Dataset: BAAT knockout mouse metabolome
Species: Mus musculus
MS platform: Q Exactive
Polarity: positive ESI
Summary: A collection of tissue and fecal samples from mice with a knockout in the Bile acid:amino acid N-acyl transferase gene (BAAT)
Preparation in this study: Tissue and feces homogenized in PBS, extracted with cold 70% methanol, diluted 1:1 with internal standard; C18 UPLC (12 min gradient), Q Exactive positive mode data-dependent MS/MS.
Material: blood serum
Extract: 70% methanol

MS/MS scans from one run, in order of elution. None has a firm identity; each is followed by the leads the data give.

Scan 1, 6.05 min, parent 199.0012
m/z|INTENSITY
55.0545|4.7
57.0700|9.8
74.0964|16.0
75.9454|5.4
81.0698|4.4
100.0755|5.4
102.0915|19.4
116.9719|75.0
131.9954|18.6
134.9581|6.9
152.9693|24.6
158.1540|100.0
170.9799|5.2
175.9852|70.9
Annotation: Reads as inorganic or metal-containing ion. This scan alone may not settle the call.

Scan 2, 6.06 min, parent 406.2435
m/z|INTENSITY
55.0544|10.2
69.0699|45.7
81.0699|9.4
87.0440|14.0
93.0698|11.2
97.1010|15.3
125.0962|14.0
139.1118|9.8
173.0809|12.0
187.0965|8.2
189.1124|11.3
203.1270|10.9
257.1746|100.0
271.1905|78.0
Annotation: Likely formula C19H32O8 ([M+NH4]+, ion C19H36NO8+).
Structure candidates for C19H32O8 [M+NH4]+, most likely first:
- CC(C)(COC(=O)CCCCCCCCC(=O)O)COC(=O)CCC(=O)O (in silico): 0.10
- CCC(COC(=O)CCCCCCCCC(=O)OC)OC(=O)CCC(=O)O: 0.04
- other: 0.86
Annotated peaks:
- m/z 55.0544 C4H7+
- m/z 69.0699 C5H9+
- m/z 81.0699 C6H9+
- m/z 87.0440 C4H7O2+
- m/z 93.0698 C7H9+
- m/z 97.1010 C7H13+
- m/z 125.0962 C8H13O+
- m/z 139.1118 C9H15O+
- m/z 173.0809 C8H13O4+
- m/z 187.0965 C9H15O4+
- m/z 189.1124 C9H17O4+
- m/z 203.1270 C10H19O4+
- m/z 257.1746 C14H25O4+ (C5H11NO4 lost)
- m/z 271.1905 C15H27O4+ (C4H9NO4 lost)

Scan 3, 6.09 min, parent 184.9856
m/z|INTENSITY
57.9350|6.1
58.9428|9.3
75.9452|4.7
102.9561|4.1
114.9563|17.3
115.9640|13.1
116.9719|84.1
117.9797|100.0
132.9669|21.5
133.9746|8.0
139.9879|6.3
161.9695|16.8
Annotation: Reads as inorganic or metal-containing ion.

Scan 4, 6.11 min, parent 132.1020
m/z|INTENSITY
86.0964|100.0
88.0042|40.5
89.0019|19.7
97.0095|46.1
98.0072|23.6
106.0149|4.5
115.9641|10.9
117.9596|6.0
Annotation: Likely formula C6H13NO2 ([M+H]+, ion C6H14NO2+). Some main peaks are unassigned, so the spectrum may be mixed.

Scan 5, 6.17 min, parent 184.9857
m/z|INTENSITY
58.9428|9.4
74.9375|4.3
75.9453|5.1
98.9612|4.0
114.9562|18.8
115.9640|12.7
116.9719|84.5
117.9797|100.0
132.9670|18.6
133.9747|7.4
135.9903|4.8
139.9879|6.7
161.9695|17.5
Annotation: Reads as inorganic or metal-containing ion.

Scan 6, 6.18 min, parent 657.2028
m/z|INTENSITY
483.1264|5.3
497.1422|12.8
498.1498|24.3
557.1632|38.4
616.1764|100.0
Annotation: Tentative formulas, best first: C42H29N2O6+, score 0.09.

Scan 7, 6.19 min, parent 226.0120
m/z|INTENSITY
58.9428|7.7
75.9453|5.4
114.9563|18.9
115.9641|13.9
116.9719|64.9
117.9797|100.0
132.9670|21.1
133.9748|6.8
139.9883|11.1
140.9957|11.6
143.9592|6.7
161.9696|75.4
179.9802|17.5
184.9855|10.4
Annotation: Reads as inorganic or metal-containing ion.

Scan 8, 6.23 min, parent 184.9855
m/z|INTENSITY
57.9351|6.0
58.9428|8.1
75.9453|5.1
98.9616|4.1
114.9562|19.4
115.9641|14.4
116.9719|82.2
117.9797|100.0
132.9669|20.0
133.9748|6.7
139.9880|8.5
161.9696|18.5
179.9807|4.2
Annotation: Reads as inorganic or metal-containing ion.
